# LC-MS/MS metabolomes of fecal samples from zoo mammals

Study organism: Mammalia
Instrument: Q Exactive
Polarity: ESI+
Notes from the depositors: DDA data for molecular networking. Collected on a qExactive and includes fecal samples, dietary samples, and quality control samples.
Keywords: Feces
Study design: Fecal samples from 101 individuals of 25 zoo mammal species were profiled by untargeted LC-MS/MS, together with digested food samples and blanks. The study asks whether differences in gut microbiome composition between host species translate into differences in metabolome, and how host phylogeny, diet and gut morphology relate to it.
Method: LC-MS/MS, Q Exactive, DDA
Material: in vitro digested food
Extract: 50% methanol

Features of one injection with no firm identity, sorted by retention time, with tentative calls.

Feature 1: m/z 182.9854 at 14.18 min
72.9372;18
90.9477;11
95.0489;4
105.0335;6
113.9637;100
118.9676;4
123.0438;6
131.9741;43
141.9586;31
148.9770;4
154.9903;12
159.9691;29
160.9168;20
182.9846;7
Likely inorganic or metal-containing ion. Confidence 0.80.

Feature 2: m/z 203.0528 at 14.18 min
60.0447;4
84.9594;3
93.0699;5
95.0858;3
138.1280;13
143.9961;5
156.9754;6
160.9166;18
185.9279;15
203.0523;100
Likely inorganic or metal-containing ion. This scan alone may not settle the call. Confidence 0.78.

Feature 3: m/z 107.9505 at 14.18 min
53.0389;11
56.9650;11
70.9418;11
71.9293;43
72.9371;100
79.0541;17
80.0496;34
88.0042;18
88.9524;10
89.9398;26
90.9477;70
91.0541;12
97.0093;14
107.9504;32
Likely inorganic or metal-containing ion. Confidence 0.80.

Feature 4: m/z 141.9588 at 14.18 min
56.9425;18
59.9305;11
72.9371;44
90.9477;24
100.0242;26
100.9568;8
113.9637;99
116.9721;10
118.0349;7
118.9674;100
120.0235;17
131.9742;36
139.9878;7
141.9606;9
Likely inorganic or metal-containing ion. This scan alone may not settle the call. Confidence 0.78.

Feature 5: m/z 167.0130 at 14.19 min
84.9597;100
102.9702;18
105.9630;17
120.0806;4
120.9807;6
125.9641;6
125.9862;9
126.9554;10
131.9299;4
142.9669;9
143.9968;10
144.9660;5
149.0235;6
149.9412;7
Likely inorganic or metal-containing ion. Confidence 0.80.

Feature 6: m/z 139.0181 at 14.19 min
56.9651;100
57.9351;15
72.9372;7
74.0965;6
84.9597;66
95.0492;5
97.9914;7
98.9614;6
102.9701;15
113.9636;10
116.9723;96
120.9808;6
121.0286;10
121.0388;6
Likely inorganic or metal-containing ion. Confidence 0.80.

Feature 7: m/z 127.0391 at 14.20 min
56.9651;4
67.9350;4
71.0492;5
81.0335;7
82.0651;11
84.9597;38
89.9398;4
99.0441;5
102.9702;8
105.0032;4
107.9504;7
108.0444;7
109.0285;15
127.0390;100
Ion formula probably C6H7O3+.

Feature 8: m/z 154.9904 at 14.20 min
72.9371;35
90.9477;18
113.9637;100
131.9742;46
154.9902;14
Likely inorganic or metal-containing ion. Confidence 0.80.
